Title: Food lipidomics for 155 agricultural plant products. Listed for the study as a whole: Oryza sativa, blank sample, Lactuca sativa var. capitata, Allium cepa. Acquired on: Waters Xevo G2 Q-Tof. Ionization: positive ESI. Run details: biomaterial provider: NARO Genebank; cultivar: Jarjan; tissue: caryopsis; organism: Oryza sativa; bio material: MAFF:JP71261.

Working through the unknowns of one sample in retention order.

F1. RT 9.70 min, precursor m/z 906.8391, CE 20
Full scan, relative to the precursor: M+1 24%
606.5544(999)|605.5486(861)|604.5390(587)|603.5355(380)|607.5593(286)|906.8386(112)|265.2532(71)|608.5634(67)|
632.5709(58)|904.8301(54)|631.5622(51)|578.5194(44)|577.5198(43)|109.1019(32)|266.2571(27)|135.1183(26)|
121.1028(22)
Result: Ion formula probably C57H110NO6+.

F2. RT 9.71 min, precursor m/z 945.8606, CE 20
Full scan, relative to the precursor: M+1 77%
123.1173(999) [C9H15+]|909.8412(298) [C59H109N2O4+ (2 H2O lost)]|599.5075(225)|603.5217(206) [C38H69NO4+•]|324.3330(202)|450.8235(197)|340.1282(124)|291.3008(115)|
549.4668(115) [C33H61N2O4+]|929.8576(115)|483.3845(110) [C32H51O3+]|263.2518(101)|927.8344(101)|247.2898(96)|124.1267(92)|646.5692(92)|
647.3686(92)|926.7812(92)|926.9676(87)|339.0325(82)|647.5672(82) [C40H75N2O4+]
Result: Ion formula probably C59H113N2O6+. Another ion of the same compound would help confirm this. (p = 0.80)

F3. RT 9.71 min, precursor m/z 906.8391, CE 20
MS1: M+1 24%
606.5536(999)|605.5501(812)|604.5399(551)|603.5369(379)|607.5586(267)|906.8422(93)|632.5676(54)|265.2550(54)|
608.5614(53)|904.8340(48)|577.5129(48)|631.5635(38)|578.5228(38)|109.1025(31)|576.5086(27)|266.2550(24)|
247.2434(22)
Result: Ion formula probably C57H110NO6+.

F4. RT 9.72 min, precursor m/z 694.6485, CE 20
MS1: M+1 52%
397.3843(999) [C29H49+]|398.3862(276)|161.1365(147)|316.3029(114)|147.1187(113)|135.1160(84) [C10H15+]|175.1569(76)|136.1208(67)|
163.1487(62) [C12H19+]|243.2075(59)|399.3947(55)|315.2958(47)|327.2937(46)|257.2293(45)|203.1831(44)|121.1010(37)|
229.2005(37)|137.1325(33)|109.0999(33)|109.1073(32)|287.2729(31)|221.2197(30)|133.0979(29)|259.2451(27)|
398.4246(25)|147.1061(24)|119.0843(23)|215.1788(22)
Result: Likely SE 29:1/18:2, CCCCCC=CCC=CCCCCCCCC(=O)OC1CCC2(C)C(=CCC3C2CCC2(C)C(C(C)CCC(CC)C(C)C)CCC32)C1 or a close isomer (C47H80O2, [M+NH4]+). Likely class: Steroids and steroid derivatives. (p = 0.74).
Chance of each structure for C47H80O2 [M+NH4]+: SE 29:1/18:2, CCCCCC=CCC=CCCCCCCCC(=O)OC1CCC2(C)C(=CCC3C2CCC2(C)C(C(C)CCC(CC)C(C)C)CCC32)C1 (27%) | CCCCCCC=CC=CCCCCCCCC(=O)OC1CCC2(C)C(=CCC3C2CCC2(C)C(C(C)CCC(CC)C(C)C)CCC32)C1 (10%) | CC=C(CCC(C)C1CCC2C3CC=C4CC(OC(=O)CCCCCCCC=CCCCCCCCC)CCC4(C)C3CCC12C)C(C)C (9%) | CCCCCCCCCC=CCCCCCCCC(=O)OC1CCC2(C)C(=CCC3C2CCC2(C)C(C(C)C=CC(C)C(C)C)CCC32)C1 (6%) | not listed (48%)

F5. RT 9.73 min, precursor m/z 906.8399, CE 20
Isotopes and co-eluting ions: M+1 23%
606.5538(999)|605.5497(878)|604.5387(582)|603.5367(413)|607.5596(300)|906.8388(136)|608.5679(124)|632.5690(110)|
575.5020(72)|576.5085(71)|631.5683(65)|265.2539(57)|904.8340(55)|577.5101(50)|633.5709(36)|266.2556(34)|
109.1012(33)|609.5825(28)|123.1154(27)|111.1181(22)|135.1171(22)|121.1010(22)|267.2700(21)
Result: Ion formula probably C57H110NO6+.

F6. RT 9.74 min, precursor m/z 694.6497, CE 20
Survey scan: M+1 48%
397.3831(999) [C29H49+]|398.3833(365)|147.1195(168)|135.1185(121)|161.1333(95) [C12H17+]|149.1335(84) [C11H17+]|163.1504(55)|243.2019(54)|
215.1845(53)|105.0778(49)|189.1617(41)|201.1648(38)|162.1249(36)|175.1498(34)|125.1350(32)|257.2340(26)|
261.2624(26)|203.1764(26)|257.2207(26)|151.1491(25)|133.1021(24)|109.1021(23)|287.2682(22)|189.1740(21)|
121.1012(21)|148.1221(21)|314.2864(21)|123.1183(21)
Result: [M+NH4]+ of C47H80O2; a weak lead is SE 29:1/18:2, CCCCCC=CCC=CCCCCCCCC(=O)OC1CCC2(C)C(=CCC3C2CCC2(C)C(C(C)CCC(CC)C(C)C)CCC32)C1 or something close to it. This scan alone may not settle the call. (p = 0.69).
Chance of each structure for C47H80O2 [M+NH4]+: SE 29:1/18:2, CCCCCC=CCC=CCCCCCCCC(=O)OC1CCC2(C)C(=CCC3C2CCC2(C)C(C(C)CCC(CC)C(C)C)CCC32)C1 (19%) | CCCCCCC=CC=CCCCCCCCC(=O)OC1CCC2(C)C(=CCC3C2CCC2(C)C(C(C)CCC(CC)C(C)C)CCC32)C1 (11%) | CC=C(CCC(C)C1CCC2C3CC=C4CC(OC(=O)CCCCCCCC=CCCCCCCCC)CCC4(C)C3CCC12C)C(C)C (8%) | CCCCCCCCCC=CCCCCCCCC(=O)OC1CCC2(C)C(=CCC3C2CCC2(C)C(C(C)C=CC(C)C(C)C)CCC32)C1 (6%) | not listed (56%)

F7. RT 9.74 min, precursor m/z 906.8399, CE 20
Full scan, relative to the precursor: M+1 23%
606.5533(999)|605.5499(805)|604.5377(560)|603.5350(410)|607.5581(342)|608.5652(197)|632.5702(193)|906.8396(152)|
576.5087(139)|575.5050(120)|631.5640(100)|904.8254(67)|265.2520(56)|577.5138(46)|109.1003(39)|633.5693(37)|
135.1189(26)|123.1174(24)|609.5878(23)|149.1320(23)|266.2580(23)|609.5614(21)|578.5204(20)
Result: Composition C57H110NO6+; not identified further. The selected precursor is its M+2 isotope peak. (p = 0.91)

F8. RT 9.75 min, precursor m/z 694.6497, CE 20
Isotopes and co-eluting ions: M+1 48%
397.3806(999) [C29H49+]|398.3866(266)|396.3820(165) [C25H50NO2+]|175.1490(125) [C13H19+]|147.1171(113) [C11H15+]|163.1522(74)|399.3944(67)|315.3068(65) [C23H39+]|
149.1321(64) [C11H17+]|398.3679(64)|189.1600(59)|159.1124(49)|189.1709(48)|161.1343(46)|285.2601(45)|229.1902(36)|
257.2329(35)|109.0981(34)|133.0995(32)|217.1956(32)|111.1200(30)|176.1462(30)|135.1129(29)|261.2513(28)|
342.3025(28)|301.2888(26)|151.1495(25)|162.1402(24)
Result: Likely SE 29:1/18:2, CCCCCC=CCC=CCCCCCCCC(=O)OC1CCC2(C)C(=CCC3C2CCC2(C)C(C(C)CCC(CC)C(C)C)CCC32)C1 or a close isomer (C47H80O2, [M+NH4]+). This scan alone may not settle the call. (p = 0.73).
Chance of each structure for C47H80O2 [M+NH4]+: SE 29:1/18:2, CCCCCC=CCC=CCCCCCCCC(=O)OC1CCC2(C)C(=CCC3C2CCC2(C)C(C(C)CCC(CC)C(C)C)CCC32)C1 (14%) | CCC=CCC=CCC=CCCCCCCCC(=O)OC1CCC2(C)C(CCC3C2CCC2(C)C(C(C)CCC(CC)C(C)C)CCC32)C1 (8%) | CCCCCCC=CC=CCCCCCCCC(=O)OC1CCC2(C)C(=CCC3C2CCC2(C)C(C(C)CCC(CC)C(C)C)CCC32)C1 (7%) | CC=C(CCC(C)C1CCC2C3CC=C4CC(OC(=O)CCCCCCCC=CCCCCCCCC)CCC4(C)C3CCC12C)C(C)C (7%) | CCCCCC=CCC=CCC=CCCCCC(=O)OC1CCC2(C)C(CCC3C2CCC2(C)C(C(C)CCC(CC)C(C)C)CCC32)C1 (4%) | not listed (60%)

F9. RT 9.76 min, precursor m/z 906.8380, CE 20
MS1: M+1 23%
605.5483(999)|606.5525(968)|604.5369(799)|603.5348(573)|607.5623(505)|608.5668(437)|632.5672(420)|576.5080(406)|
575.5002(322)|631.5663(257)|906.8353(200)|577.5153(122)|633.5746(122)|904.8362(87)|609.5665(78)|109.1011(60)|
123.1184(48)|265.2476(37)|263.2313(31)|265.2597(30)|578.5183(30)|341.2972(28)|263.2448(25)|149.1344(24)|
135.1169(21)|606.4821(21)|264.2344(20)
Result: Ion formula probably C57H110NO6+.

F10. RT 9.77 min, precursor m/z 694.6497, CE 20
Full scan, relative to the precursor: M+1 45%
397.3844(999) [C29H49+]|398.3918(386) [C29H50+•]|147.1188(178)|298.2541(169) [C21H32N+]|149.1265(119)|147.0771(114)|161.1347(109)|135.1167(101) [C10H15+]|
189.1651(96) [C14H21+]|133.1039(75)|217.1900(72)|121.0982(51)|148.1225(46)|315.3106(46)|261.2483(44)|399.4067(41)|
395.3783(40)|257.2363(39)|215.1824(38)|134.1025(38)|596.5629(36)|201.1777(35)|111.1219(33)|151.1496(33)|
203.1868(33)|395.3609(33)|175.1565(31)|123.1165(29)
Result: Likely SE 29:1/18:2, CCCCCC=CCC=CCCCCCCCC(=O)OC1CCC2(C)C(=CCC3C2CCC2(C)C(C(C)CCC(CC)C(C)C)CCC32)C1 or a close isomer (C47H80O2, [M+NH4]+). Likely class: Steroids and steroid derivatives. (p = 0.78).
Chance of each structure for C47H80O2 [M+NH4]+: SE 29:1/18:2, CCCCCC=CCC=CCCCCCCCC(=O)OC1CCC2(C)C(=CCC3C2CCC2(C)C(C(C)CCC(CC)C(C)C)CCC32)C1 (16%) | CCC=CCC=CCC=CCCCCCCCC(=O)OC1CCC2(C)C(CCC3C2CCC2(C)C(C(C)CCC(CC)C(C)C)CCC32)C1 (9%) | CCCCCCC=CC=CCCCCCCCC(=O)OC1CCC2(C)C(=CCC3C2CCC2(C)C(C(C)CCC(CC)C(C)C)CCC32)C1 (8%) | CC=C(CCC(C)C1CCC2C3CC=C4CC(OC(=O)CCCCCCCC=CCCCCCCCC)CCC4(C)C3CCC12C)C(C)C (8%) | CCCCCC=CCC=CCC=CCCCCC(=O)OC1CCC2(C)C(CCC3C2CCC2(C)C(C(C)CCC(CC)C(C)C)CCC32)C1 (5%) | not listed (54%)

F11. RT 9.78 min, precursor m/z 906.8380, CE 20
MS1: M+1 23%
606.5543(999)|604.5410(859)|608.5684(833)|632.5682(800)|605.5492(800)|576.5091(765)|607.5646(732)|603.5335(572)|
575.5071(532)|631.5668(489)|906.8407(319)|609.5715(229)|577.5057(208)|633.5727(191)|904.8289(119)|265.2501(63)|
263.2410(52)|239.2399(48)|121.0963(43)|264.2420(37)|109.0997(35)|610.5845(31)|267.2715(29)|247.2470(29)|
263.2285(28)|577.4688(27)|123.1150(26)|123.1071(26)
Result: Composition C57H110NO6+; not identified further. The selected precursor is its M+2 isotope peak. (p = 0.91)

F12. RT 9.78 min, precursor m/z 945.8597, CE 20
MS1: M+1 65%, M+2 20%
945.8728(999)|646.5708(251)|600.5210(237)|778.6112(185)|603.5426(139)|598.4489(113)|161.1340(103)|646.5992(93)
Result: Composition C59H113N2O6+; not identified further. Another ion of the same compound would help confirm this.

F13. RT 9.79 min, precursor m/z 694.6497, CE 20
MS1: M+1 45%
397.3817(999) [C29H49+]|147.1180(120) [C11H15+]|136.1049(119)|398.3973(117) [C25H52NO2+]|398.3746(102)|315.3026(95) [C23H39+]|299.3153(77)|161.1391(71)|
271.2475(67)|203.1821(59)|215.1811(58) [C16H23+]|243.2151(55)|133.1007(54) [C10H13+]|137.1296(53)|396.3672(53)|257.2299(49)|
397.3466(49) [C28H45O+]|395.3527(45)|111.1208(43)|243.1992(43)|147.0996(40)|261.2472(39)|301.2988(38)|268.2298(37)|
273.2522(36)|161.1285(34)|149.1358(34)|406.4420(33)
Result: Likely SE 29:1/18:2, CCCCCC=CCC=CCCCCCCCC(=O)OC1CCC2(C)C(=CCC3C2CCC2(C)C(C(C)CCC(CC)C(C)C)CCC32)C1 or a close isomer (C47H80O2, [M+NH4]+). Likely class: Steroids and steroid derivatives. (p = 0.74).
Chance of each structure for C47H80O2 [M+NH4]+: SE 29:1/18:2, CCCCCC=CCC=CCCCCCCCC(=O)OC1CCC2(C)C(=CCC3C2CCC2(C)C(C(C)CCC(CC)C(C)C)CCC32)C1 (14%) | CC=C(CCC(C)C1CCC2C3CC=C4CC(OC(=O)CCCCCCCC=CCCCCCCCC)CCC4(C)C3CCC12C)C(C)C (9%) | CCCCCCCCCC=CC=CCCCCCC(=O)OC1CCC2(C)C(=CCC3C2CCC2(C)C(C(C)CCC(C)C(C)C)CCC32)C1 (8%) | CCCCCCC=CC=CCCCCCCCC(=O)OC1CCC2(C)C(=CCC3C2CCC2(C)C(C(C)CCC(CC)C(C)C)CCC32)C1 (8%) | CCCCCCCCCC=CCCCCCCCC(=O)OC1CCC2(C)C(=CCC3C2CCC2(C)C(C(C)C=CC(C)C(C)C)CCC32)C1 (8%) | not listed (53%)

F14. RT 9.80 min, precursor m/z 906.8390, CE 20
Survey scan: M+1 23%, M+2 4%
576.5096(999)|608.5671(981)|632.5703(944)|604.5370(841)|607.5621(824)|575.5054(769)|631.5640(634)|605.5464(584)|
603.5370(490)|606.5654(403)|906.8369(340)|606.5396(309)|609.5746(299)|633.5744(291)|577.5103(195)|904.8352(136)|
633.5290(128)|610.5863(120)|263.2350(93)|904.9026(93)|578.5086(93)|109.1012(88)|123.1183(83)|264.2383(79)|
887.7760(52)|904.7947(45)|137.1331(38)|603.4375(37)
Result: Ion formula probably C57H110NO6+.

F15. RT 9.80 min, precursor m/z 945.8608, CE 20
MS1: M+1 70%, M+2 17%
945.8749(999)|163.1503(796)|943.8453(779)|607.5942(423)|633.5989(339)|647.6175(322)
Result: Ion formula probably C59H113N2O6+. Another ion of the same compound would help confirm this.

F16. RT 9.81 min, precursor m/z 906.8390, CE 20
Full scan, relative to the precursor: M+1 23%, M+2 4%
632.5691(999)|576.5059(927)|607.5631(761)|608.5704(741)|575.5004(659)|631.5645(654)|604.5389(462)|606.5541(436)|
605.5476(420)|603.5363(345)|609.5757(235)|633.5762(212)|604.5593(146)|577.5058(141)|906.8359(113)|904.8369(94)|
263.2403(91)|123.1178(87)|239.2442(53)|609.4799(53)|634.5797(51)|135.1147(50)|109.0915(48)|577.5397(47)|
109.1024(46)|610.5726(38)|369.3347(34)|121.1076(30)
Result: Ion formula probably C57H110NO6+.

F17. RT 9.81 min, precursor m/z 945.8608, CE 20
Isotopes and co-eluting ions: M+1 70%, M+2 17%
945.8532(999) [C59H113N2O6+ (precursor)]|673.6574(964) [C44H85N2O2+]|617.5833(639)|631.5450(407) [C39H71N2O4+]|602.5173(383) [C38H68NO4+]|267.1416(372)|901.5329(290)|440.4111(267) [C27H54NO3+]
Result: Ion formula probably C59H113N2O6+. Another ion of the same compound would help confirm this. (p = 0.85)

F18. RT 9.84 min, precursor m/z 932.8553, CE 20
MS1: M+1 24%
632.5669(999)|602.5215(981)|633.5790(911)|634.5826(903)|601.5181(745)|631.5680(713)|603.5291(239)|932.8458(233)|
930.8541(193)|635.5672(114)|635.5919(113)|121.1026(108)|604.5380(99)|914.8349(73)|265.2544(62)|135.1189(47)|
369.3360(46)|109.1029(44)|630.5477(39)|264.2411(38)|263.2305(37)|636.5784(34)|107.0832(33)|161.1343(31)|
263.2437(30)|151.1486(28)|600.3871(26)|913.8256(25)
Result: Composition C59H112NO6+; not identified further. The selected precursor is its M+2 isotope peak.

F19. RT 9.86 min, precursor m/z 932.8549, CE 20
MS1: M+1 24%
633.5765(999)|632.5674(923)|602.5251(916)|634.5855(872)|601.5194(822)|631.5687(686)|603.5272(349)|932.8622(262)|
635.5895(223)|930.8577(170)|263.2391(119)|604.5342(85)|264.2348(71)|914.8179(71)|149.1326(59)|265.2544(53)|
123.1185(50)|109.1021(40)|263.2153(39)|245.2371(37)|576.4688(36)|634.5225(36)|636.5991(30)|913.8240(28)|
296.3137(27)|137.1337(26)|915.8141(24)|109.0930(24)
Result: Composition C59H112NO6+; not identified further. Likely class: Glycerolipids. The selected precursor is its M+2 isotope peak. (p = 0.95)
